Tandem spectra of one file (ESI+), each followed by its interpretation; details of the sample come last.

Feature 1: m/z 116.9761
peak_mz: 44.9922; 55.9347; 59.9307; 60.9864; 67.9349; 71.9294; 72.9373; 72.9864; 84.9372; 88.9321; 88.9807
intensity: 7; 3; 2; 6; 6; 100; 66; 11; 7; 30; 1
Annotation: Reads as inorganic or metal-containing ion.

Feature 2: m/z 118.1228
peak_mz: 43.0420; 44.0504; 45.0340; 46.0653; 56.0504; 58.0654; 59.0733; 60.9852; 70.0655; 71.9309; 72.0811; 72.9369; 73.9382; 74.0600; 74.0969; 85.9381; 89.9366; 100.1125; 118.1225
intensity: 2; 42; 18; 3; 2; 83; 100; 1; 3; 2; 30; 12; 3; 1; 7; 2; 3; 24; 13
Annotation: Likely N,N-Diethylethanolamine, CCN(CC)CCO (C6H15NO, [M+H]+). Class: Organonitrogen compounds.
Ranked candidates for C6H15NO [M+H]+: N,N-Diethylethanolamine, CCN(CC)CCO 0.80; not listed 0.20
Assigned peaks: 44.0504: C2H6N+; 45.0340: C2H5O+; 58.0654: C3H8N+; 72.0811: C4H10N+; 74.0969: C4H12N+; 100.1125: C6H14N+; 118.1225: C6H16NO+ (precursor)

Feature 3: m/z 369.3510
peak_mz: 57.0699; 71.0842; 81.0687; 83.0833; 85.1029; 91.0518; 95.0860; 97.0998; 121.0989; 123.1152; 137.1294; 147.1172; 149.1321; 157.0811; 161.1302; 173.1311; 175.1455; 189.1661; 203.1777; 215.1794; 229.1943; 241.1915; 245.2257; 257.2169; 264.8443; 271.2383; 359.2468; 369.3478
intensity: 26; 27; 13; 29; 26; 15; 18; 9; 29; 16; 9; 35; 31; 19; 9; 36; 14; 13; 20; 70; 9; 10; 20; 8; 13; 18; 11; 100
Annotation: Ranked ion formulas (unconfirmed): C27H45+ (50% of fragment height). If C27H45+: main product ions: 245.2257 C18H29+, 229.1943 C17H25+, 215.1794 C16H23+, 203.1777 C15H23+, 173.1311 C13H17+, 149.1321 C11H17+, 147.1172 C11H15+, 95.0860 C7H11+, 81.0687 C6H9+, 57.0699 C4H9+.

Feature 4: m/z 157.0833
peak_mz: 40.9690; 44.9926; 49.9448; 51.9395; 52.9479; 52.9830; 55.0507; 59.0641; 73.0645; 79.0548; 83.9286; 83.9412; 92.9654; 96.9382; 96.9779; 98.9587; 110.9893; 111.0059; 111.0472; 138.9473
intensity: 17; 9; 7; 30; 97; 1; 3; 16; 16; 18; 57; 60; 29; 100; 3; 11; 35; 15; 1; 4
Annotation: Reads as inorganic or metal-containing ion.

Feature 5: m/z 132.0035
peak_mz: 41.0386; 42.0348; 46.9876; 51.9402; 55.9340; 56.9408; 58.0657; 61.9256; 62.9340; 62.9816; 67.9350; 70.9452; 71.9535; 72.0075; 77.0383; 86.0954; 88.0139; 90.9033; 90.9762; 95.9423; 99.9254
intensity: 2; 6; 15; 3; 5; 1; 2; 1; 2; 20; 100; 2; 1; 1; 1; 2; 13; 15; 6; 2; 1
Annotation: Reads as inorganic or metal-containing ion.

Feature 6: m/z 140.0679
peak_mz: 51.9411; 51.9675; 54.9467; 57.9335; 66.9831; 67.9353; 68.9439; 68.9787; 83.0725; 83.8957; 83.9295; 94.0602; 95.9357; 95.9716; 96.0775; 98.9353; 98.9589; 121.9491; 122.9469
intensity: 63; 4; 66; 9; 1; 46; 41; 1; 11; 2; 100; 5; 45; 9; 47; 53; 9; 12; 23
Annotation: Reads as inorganic or metal-containing ion.

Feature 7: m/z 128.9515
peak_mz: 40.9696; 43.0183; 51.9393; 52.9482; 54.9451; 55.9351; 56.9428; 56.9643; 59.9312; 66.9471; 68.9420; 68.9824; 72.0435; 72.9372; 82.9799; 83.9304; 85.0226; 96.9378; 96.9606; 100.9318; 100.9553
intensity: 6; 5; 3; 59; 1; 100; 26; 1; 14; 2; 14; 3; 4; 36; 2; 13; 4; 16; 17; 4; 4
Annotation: Reads as inorganic or metal-containing ion.

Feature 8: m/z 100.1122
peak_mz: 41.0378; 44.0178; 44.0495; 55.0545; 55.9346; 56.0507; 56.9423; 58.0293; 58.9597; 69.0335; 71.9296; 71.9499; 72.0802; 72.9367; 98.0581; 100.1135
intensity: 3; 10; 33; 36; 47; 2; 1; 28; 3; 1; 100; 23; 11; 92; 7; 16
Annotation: Likely formula C6H13N ([M+H]+, ion C6H14N+). Much of the strong signal is not assigned to this ion.

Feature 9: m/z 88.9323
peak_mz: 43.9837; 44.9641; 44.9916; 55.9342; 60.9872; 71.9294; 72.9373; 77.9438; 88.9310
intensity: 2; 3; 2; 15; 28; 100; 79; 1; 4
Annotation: Reads as inorganic or metal-containing ion.

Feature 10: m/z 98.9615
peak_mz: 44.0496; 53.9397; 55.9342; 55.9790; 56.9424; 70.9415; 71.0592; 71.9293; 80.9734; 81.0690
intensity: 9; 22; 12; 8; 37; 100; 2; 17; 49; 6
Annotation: Reads as inorganic or metal-containing ion.

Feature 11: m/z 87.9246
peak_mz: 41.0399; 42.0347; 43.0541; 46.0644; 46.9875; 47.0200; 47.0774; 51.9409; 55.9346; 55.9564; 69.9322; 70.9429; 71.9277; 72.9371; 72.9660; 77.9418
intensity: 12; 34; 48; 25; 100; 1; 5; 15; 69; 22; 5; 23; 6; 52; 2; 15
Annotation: Reads as inorganic or metal-containing ion.

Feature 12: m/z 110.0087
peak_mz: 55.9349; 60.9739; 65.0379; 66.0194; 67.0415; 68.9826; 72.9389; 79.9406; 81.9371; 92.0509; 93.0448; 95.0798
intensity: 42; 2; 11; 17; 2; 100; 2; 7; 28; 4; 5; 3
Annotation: Reads as inorganic or metal-containing ion.

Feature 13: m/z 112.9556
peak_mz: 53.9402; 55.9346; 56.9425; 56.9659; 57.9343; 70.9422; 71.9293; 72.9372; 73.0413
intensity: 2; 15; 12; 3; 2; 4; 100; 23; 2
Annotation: Reads as inorganic or metal-containing ion.

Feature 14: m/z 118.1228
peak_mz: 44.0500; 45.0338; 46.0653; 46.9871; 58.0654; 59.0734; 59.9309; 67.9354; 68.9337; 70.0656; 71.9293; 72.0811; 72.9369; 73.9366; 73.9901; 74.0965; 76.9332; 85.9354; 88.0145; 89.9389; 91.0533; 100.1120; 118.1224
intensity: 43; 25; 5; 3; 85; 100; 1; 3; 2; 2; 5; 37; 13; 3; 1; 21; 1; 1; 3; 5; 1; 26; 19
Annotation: Likely N,N-Diethylethanolamine, CCN(CC)CCO (C6H15NO, [M+H]+). Class: Organonitrogen compounds.
Ranked candidates for C6H15NO [M+H]+: N,N-Diethylethanolamine, CCN(CC)CCO 0.80; not listed 0.20
Assigned peaks: 44.0500: C2H6N+; 45.0338: C2H5O+; 46.0653: C2H8N+; 58.0654: C3H8N+; 72.0811: C4H10N+; 74.0965: C4H12N+; 100.1120: C6H14N+; 118.1224: C6H16NO+ (precursor)

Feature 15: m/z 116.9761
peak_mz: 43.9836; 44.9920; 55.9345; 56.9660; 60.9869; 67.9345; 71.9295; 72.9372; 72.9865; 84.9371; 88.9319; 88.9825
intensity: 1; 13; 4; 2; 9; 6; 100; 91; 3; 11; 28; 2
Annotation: Reads as inorganic or metal-containing ion.

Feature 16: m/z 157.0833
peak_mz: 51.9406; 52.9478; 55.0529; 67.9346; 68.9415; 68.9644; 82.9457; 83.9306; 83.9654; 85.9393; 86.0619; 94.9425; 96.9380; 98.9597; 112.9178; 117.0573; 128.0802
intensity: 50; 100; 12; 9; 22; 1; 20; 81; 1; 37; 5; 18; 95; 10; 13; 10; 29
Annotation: Reads as inorganic or metal-containing ion.

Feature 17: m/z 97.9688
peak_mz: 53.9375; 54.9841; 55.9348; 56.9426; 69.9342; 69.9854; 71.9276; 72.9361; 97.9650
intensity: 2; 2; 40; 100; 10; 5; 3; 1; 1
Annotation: Reads as inorganic or metal-containing ion.

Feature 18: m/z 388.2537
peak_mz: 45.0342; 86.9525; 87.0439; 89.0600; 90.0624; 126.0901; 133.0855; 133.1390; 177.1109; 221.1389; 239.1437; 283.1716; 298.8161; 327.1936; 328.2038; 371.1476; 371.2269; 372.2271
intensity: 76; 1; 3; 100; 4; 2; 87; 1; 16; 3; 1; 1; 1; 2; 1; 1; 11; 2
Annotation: Likely Octaethylene glycol, OCCOCCOCCOCCOCCOCCOCCOCCO (C16H34O9, [M+NH4]+). Class: Organooxygen compounds.
Ranked candidates for C16H34O9 [M+NH4]+: Octaethylene glycol, OCCOCCOCCOCCOCCOCCOCCOCCO 0.86; not listed 0.14
Assigned peaks: 45.0342: C2H5O+; 89.0600: C4H9O2+ (piece *CCOCCO); 133.0855: C6H13O3+ (piece *CCOCCOCCO); 177.1109: C8H17O4+ (piece *CCOCCOCCOCCO); 371.2269: C16H35O9+

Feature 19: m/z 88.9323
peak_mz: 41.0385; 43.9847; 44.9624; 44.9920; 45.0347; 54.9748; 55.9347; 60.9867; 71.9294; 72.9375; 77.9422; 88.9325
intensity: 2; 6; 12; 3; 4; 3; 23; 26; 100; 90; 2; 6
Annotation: Reads as inorganic or metal-containing ion.

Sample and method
Sample origin: Homo sapiens
Acquired on: 6545 Q-TOF LC/MS
Data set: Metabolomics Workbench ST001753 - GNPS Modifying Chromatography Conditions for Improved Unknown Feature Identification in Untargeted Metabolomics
Tags: GNPS
